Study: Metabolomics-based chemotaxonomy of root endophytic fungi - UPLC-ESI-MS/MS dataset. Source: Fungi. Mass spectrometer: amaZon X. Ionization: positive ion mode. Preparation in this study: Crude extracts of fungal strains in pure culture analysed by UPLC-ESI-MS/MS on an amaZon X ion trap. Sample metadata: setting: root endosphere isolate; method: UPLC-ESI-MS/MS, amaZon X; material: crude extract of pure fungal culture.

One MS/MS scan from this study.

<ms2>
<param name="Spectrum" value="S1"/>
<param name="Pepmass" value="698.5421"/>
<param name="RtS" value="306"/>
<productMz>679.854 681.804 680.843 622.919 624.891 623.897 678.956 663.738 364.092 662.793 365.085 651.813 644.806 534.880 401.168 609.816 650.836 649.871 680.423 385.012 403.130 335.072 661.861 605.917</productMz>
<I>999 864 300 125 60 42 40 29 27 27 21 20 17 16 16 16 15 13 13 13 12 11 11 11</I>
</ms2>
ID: Likely inorganic or metal-containing ion.
